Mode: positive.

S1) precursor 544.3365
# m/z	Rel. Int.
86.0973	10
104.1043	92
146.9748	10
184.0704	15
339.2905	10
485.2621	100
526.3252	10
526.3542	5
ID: Mass differences fit C3H9N to 485.2621. Fragments with one fitting formula: 86.0973 C5H12N+. Observed at 2.6 min.

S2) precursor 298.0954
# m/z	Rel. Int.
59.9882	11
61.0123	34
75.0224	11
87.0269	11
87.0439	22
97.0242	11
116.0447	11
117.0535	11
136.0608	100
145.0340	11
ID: Likely 5'-methylthioadenosine, CSCC1OC(n2cnc3c(N)ncnc32)C(O)C1O or a close isomer (C11H15N5O3S, [M+H]+). Observed at 2.5 min.
Assigned peaks: 136.0608 = C5H6N5+; 117.0535 = C5H9O3+; 116.0447 = C3H6N3O2+; 87.0439 = C4H7O2+; 87.0269 = C4H7S+
Chance of each structure for C11H15N5O3S [M+H]+: 0.42 5'-methylthioadenosine, CSCC1OC(n2cnc3c(N)ncnc32)C(O)C1O; 0.58 other

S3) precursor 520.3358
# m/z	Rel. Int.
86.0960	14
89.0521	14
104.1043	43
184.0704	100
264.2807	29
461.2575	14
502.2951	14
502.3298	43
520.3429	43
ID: Ion formula C26H51NO7P+; adduct and structure open. Observed at 2.5 min.

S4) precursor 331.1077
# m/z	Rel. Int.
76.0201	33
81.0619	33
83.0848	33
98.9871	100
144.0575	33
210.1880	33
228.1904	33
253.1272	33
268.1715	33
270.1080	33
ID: Likely benzylpenilloic acid, CC1(C)SC(CNC(=O)Cc2ccccc2)NC1C(=O)O (C15H20N2O3S, [M+Na]+). Likely class: Carboxylic acids and derivatives. This ion alone may not settle the call. The spectrum may be mixed. Observed at 2.5 min.
Assigned peaks: 270.1080 = C14H17NNaO3+ loss of CH3NS; 98.9871 = C2H4NaOS+; 83.0848 = C6H11+; 76.0201 = C2H6NS+

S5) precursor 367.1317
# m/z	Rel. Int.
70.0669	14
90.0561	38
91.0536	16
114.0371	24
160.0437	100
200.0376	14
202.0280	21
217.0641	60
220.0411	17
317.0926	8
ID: Tentatively COC(=O)C(NC(=O)Cc1ccccc1)C1NC(C(=O)O)C(C)(C)S1 or a related isomer (C17H22N2O5S, [M+H]+). Observed at 2.5 min.
Assigned peaks: 317.0926 = C16H17N2O3S+ loss of CH6O2; 200.0376 = C8H10NO3S+; 160.0437 = C6H10NO2S+; 114.0371 = C5H8NS+; 91.0536 = C7H7+; 90.0561 = C3H8NO2+
Chance of each structure for C17H22N2O5S [M+H]+: 0.29 COC(=O)C(NC(=O)Cc1ccccc1)C1NC(C(=O)O)C(C)(C)S1; 0.71 other

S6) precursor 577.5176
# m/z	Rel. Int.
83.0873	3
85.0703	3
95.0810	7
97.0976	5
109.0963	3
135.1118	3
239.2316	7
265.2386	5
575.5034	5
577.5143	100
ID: Tentative composition C37H69O4+. Observed at 2.5 min.

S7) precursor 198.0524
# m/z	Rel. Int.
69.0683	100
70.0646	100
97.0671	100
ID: Tentative composition C10H9NNaO2+. This ion alone may not settle the call. Much of the strong signal is not assigned to this ion. Observed at 2.5 min.

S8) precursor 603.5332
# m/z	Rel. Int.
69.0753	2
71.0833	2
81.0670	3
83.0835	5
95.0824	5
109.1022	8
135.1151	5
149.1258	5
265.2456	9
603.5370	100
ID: Tentative composition C39H71O4+. A better scan would help confirm this. Observed at 2.5 min.

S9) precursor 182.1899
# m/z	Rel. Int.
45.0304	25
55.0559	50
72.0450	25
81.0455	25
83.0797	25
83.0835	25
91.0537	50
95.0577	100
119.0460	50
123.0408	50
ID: Tentative composition C12H24N+. Much of the strong signal is not assigned to this ion. Observed at 2.5 min.

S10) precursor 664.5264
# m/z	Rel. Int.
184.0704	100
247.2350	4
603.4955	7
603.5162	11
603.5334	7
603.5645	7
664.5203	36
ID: Ion formula C36H75NO7P+; adduct and structure open. A better scan would help confirm this. Observed at 2.5 min.

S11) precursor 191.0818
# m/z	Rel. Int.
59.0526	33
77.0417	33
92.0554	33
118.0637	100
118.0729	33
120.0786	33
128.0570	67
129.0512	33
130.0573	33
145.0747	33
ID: Tentative composition C10H11N2O2+. Observed at 2.5 min.

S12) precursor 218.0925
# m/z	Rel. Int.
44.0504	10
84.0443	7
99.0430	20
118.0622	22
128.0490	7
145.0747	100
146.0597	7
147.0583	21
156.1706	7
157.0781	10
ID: Likely formula C11H11N3O2 ([M+H]+, ion C11H12N3O2+). The spectrum may be mixed. Observed at 2.5 min.
Assigned peaks: 146.0597 = C9H8NO+ loss of C2H4N2O; 145.0747 = C9H9N2+ loss of C2H3NO2; 128.0490 = C9H6N+ loss of C2H6N2O2; 118.0622 = C3H8N3O2+; 99.0430 = C5H7O2+; 84.0443 = C4H6NO+; 44.0504 = C2H6N+

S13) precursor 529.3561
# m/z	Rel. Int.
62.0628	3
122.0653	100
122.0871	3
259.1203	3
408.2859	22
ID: Tentative composition C30H49N4O2S+. A better scan would help confirm this. Much of the strong signal is not assigned to this ion. Observed at 2.6 min.

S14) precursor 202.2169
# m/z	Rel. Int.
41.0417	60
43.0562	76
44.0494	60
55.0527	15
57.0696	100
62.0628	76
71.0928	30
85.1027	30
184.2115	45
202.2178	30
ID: Ion formula C12H28NO+; adduct and structure open. A better scan would help confirm this. Much of the strong signal is not assigned to this ion. Observed at 2.5 min.

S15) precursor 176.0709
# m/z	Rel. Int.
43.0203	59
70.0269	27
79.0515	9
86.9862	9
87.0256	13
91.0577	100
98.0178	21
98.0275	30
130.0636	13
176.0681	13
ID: Tentative composition C10H10NO2+. A better scan would help confirm this. Much of the strong signal is not assigned to this ion. Observed at 2.6 min.

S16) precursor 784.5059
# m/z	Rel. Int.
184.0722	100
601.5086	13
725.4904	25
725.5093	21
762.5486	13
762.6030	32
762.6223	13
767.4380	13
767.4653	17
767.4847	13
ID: A weak lead: PC 34:5;O2, C42H74NO10P, [M+H]+. A better scan would help confirm this. Observed at 2.5 min.
Assigned peaks: 767.4847 = C42H72O10P+ loss of NH3; 725.5093 = C41H74O8P+ loss of CHNO2; 184.0722 = C5H15NO4P+

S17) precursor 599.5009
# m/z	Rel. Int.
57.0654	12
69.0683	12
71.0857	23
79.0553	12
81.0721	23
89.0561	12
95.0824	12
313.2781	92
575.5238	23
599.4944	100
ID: Tentative composition C37H68NaO4+. This ion alone may not settle the call. Observed at 2.5 min.

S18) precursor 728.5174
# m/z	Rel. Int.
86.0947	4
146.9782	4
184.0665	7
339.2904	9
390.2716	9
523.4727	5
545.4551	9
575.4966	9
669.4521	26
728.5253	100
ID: Tentative composition C40H75NO8P+. A better scan would help confirm this. Observed at 2.5 min.
Assigned peaks: 728.5253 = C40H75NO8P+ precursor; 669.4521 = C37H66O8P+ loss of C3H9N; 545.4551 = C35H61O4+; 523.4727 = C33H63O4+; 339.2904 = C21H39O3+

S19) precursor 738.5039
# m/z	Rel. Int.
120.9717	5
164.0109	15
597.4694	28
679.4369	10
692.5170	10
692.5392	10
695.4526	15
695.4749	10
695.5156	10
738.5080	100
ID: Tentative composition C41H73NO8P+. A better scan would help confirm this. Observed at 2.5 min.

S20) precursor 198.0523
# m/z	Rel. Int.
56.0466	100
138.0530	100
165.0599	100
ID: Tentative composition C10H9NNaO2+. This ion alone may not settle the call. Much of the strong signal is not assigned to this ion. Observed at 2.6 min.

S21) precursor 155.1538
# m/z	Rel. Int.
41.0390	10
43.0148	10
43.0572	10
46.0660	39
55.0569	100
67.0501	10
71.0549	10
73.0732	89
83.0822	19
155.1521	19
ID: Tentative composition C9H19N2+. Much of the strong signal is not assigned to this ion. Observed at 2.5 min.

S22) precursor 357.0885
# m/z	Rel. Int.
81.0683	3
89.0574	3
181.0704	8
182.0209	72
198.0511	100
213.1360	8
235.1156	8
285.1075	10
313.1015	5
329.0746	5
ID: Likely Penicillin G, CC1(C)SC2C(NC(=O)Cc3ccccc3)C(=O)N2C1C(=O)O or a close isomer (C16H18N2O4S, [M+Na]+). Likely class: Peptidomimetics. Observed at 2.6 min.
Assigned peaks: 198.0511 = C10H9NNaO2+; 182.0209 = C9H5NNaO2+
Chance of each structure for C16H18N2O4S [M+Na]+: 0.87 Penicillin G, CC1(C)SC2C(NC(=O)Cc3ccccc3)C(=O)N2C1C(=O)O; 0.13 other

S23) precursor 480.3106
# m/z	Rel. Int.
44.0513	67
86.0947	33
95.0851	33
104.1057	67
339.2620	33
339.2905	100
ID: Likely the lipid LPE 18:1 (C23H46NO7P, [M+H]+). The spectrum may be mixed. Observed at 2.5 min.
Assigned peaks: 339.2905 = C21H39O3+; 104.1057 = C5H14NO+; 95.0851 = C7H11+

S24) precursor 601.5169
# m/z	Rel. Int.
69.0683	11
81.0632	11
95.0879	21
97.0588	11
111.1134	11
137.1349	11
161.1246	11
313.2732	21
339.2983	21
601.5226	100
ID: Tentative composition C39H69O4+. Observed at 2.5 min.

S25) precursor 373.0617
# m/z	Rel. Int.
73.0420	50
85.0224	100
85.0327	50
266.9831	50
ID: Ion formula C16H18KN2O4S+; adduct and structure open. This ion alone may not settle the call. Observed at 2.6 min.

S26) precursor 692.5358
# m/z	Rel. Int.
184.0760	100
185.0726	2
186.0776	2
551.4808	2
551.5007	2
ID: Ranked ion formulas (unconfirmed): C41H75NO5P+ 0.28. Observed at 2.5 min.

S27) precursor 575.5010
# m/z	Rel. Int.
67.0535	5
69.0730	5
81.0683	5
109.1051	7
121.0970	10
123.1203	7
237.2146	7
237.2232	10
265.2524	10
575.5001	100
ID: Tentative composition C37H67O4+. This spectrum alone may not be enough to confirm it. Observed at 2.5 min.

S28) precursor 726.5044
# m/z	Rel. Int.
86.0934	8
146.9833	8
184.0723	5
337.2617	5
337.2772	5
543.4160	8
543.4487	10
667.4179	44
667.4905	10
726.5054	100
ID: Tentative composition C38H74NNaO8P+. Likely class: Glycerophospholipids. This ion alone may not settle the call. Observed at 2.5 min.
Assigned peaks: 726.5054 = C38H74NNaO8P+ precursor; 146.9833 = C4H4O4P+

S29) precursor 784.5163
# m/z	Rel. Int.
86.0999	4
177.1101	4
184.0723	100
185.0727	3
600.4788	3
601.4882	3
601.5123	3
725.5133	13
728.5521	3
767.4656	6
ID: A weak lead: PC 34:5;O2, C42H74NO10P, [M+H]+. Observed at 2.5 min.
Assigned peaks: 184.0723 = C5H15NO4P+

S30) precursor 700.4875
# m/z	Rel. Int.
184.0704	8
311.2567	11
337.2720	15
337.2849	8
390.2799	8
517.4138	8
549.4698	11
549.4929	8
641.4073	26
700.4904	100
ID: Tentative composition C36H72NNaO8P+. Likely class: Glycerophospholipids. Observed at 2.5 min.
Assigned peaks: 700.4904 = C36H72NNaO8P+ precursor; 549.4929 = C35H65O4+; 390.2799 = C20H41NO4P+

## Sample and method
Sample origin: Homo sapiens
Instrument: ABI Sciex 6600 TripleTOF
Study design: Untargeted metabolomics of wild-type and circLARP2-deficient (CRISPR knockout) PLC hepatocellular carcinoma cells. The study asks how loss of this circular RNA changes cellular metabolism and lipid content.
Material: Cultured cells
Strain: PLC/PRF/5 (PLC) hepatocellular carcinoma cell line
Genotype: circLARP2 knockout
Sample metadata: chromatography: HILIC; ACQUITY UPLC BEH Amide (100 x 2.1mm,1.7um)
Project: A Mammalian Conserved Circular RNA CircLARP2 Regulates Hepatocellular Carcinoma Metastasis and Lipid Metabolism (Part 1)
